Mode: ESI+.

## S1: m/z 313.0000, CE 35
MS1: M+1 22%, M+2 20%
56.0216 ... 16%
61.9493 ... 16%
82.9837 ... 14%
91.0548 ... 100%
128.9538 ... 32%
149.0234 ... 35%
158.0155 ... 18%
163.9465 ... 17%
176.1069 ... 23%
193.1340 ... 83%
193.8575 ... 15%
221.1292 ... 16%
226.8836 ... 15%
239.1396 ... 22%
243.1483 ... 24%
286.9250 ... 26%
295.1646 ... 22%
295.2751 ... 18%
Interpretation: By mass alone: 149.0234 C8H5O3+, 91.0548 C7H7+. Commonly read as 149.0234 (phthalate), 91.0548 (benzyl or tropylium), though other structures fit. No formula scored well. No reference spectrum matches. RT = 7.4 min

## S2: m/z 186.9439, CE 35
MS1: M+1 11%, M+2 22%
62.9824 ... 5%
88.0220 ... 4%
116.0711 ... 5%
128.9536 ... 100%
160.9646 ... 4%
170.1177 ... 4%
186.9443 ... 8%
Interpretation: Likely inorganic or metal-containing ion. RT = 7.2 min

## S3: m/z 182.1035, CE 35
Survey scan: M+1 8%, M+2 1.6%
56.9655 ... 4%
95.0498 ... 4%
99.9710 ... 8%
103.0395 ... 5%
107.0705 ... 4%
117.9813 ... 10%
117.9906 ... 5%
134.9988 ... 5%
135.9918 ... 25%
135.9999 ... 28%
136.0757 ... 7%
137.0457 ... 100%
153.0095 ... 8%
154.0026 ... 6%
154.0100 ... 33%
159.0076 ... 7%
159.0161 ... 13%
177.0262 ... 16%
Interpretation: Best ion formula, uncertain: C7H12N5O+. This scan alone may not settle the call. RT = 7.2 min

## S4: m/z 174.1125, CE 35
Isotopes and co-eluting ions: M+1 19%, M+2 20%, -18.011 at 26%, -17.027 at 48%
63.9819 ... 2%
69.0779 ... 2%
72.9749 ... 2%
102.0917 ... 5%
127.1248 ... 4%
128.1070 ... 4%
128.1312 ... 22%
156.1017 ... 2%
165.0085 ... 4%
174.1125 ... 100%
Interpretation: Composition C8H16NO3+; not identified further. This scan alone may not settle the call. RT = 7.4 min

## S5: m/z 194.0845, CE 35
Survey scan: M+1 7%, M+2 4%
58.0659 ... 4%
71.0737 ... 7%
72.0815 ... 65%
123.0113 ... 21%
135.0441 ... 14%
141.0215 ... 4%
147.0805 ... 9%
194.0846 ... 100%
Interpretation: Best ion formula, uncertain: C7H16NO3S+. RT = 7.4 min.
Peak formulas, by exact mass: 58.0659 C3H8N+ loss of C4H8O3S; 72.0815 C4H10N+ loss of C3H6O3S; 123.0113 C3H7O3S+ loss of C4H9N; 194.0846 C7H16NO3S+ precursor

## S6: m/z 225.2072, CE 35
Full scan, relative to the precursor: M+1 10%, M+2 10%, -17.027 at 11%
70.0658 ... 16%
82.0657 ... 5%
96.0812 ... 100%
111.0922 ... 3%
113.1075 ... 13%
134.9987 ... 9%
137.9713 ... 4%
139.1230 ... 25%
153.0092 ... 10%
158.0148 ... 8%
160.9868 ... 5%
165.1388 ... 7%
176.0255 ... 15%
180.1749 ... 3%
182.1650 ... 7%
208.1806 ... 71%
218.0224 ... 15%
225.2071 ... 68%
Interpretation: Ion C12H25N4+, likely [M+H]+ of C12H24N4; structure open. RT = 7.3 min.
Possible structures for C12H24N4 [M+H]+ (probability): CC1CC2NC(C)NC3NC(C)CC(N1)C23: 0.14; 5,12-dimethyl-1,4,8,11-tetrazacyclotetradeca-4,11-diene, CC1=NCCNCCC(C)=NCCNCC1: 0.10; CC1CC2NC(C)CC3NC(C)CC(N1)N32: 0.04; not listed: 0.72
Peak formulas, by exact mass: 70.0658 C4H8N+ loss of C8H17N3; 82.0657 C5H8N+ loss of C7H17N3; 96.0812 C6H10N+ loss of C6H15N3; 113.1075 C6H13N2+ loss of C6H12N2; 139.1230 C8H15N2+ loss of C4H10N2; 165.1388 C10H17N2+ loss of C2H8N2; 182.1650 C10H20N3+ loss of C2H5N; 208.1806 C12H22N3+ loss of NH3; 225.2071 C12H25N4+ precursor

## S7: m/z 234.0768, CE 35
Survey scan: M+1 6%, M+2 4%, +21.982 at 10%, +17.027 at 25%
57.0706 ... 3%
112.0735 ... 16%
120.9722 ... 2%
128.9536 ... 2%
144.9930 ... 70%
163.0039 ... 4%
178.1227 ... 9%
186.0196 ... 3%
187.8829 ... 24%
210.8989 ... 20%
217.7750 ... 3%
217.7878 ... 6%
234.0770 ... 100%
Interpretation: [M+Na]+ of C7H17NO4S; best candidate, uncertain: C[N+](C)(CCO)CCCS(=O)(=O)[O-]. Likely class: Organic sulfonic acids and derivatives. RT = 7.3 min.
Possible structures for C7H17NO4S [M+Na]+ (probability): C[N+](C)(CCO)CCCS(=O)(=O)[O-]: 0.53; not listed: 0.47
Peak formulas, by exact mass: 112.0735 C4H11NNaO+ loss of C3H6O3S; 144.9930 C3H6NaO3S+ loss of C4H11NO; 163.0039 C3H8NaO4S+ loss of C4H9N; 234.0770 C7H17NNaO4S+ precursor

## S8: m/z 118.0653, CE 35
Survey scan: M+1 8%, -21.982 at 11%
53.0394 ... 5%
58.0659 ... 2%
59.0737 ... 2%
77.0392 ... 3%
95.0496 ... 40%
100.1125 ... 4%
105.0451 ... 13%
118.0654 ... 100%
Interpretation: Best ion formula, uncertain: C8H8N+. RT = 7.2 min

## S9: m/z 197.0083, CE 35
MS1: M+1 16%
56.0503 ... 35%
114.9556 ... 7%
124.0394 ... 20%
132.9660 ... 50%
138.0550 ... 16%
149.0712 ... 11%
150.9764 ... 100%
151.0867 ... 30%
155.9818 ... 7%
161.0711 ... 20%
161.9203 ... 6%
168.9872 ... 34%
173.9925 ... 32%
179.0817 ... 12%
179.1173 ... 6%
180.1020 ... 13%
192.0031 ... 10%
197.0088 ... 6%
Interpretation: Likely inorganic or metal-containing ion. This scan alone may not settle the call. RT = 7.2 min

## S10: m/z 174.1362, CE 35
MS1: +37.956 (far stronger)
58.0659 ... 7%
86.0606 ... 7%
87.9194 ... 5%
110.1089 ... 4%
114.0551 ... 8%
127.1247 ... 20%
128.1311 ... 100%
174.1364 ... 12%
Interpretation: Losses from the precursor: CH2O2 to 128.1311. No formula scored well. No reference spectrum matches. RT = 7.3 min

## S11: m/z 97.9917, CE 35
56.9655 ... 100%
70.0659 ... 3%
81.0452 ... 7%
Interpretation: Likely inorganic or metal-containing ion. RT = 7.3 min

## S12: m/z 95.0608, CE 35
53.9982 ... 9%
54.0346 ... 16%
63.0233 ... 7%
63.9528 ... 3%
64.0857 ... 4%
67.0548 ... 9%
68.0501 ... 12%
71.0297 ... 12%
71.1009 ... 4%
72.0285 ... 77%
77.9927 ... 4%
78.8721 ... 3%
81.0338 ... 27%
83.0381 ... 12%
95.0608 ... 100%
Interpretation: By mass alone: 68.0501 C4H6N+, 67.0548 C5H7+, 63.0233 C5H3+. No formula scored well. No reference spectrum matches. The spectrum may be mixed. RT = 7.4 min

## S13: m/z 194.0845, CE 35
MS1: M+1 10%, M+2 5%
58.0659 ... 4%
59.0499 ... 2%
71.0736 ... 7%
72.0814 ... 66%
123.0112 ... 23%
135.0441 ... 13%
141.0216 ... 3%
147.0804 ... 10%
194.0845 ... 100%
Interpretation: Best ion formula, uncertain: C7H16NO3S+. RT = 7.2 min.
Peak formulas, by exact mass: 58.0659 C3H8N+ loss of C4H8O3S; 72.0814 C4H10N+ loss of C3H6O3S; 123.0112 C3H7O3S+ loss of C4H9N; 194.0845 C7H16NO3S+ precursor

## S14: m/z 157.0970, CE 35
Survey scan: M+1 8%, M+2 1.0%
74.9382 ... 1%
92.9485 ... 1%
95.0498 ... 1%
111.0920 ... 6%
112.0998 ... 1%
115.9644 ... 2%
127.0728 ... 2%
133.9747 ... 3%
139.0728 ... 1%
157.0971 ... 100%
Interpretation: Best ion formula, uncertain: C7H13N2O2+. RT = 7.3 min

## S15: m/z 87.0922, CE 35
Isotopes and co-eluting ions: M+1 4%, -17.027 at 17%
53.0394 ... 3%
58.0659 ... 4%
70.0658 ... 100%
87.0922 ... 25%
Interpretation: Ion C4H11N2+, likely [M+H]+ of C4H10N2; structure open. RT = 7.4 min.
Possible structures for C4H10N2 [M+H]+ (probability): 2-methylprop-1-ene-1,1-diamine, CC(C)=C(N)N: 0.11; 1-imino-2-methylpropan-2-amine, CC(C)(N)C=N: 0.04; but-3-ene-1,1-diamine, C=CCC(N)N: 0.04; 2-(methylideneamino)propan-2-amine, C=NC(C)(C)N: 0.04; pyrrolidin-3-amine, NC1CCNC1: 0.03; not listed: 0.74
Peak formulas, by exact mass: 70.0658 C4H8N+ loss of NH3; 87.0922 C4H11N2+ precursor

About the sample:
Acquired on: Q Exactive
Study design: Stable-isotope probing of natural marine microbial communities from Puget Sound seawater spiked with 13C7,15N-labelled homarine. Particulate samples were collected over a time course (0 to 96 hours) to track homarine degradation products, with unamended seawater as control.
Sample metadata: run type: pooled QC; method: HILIC positive mode DDA; chromatography: HILIC; SeQuant ZIC- pHILIC (150 x 2.1mm,5um); material: Marine particulate matter
Title: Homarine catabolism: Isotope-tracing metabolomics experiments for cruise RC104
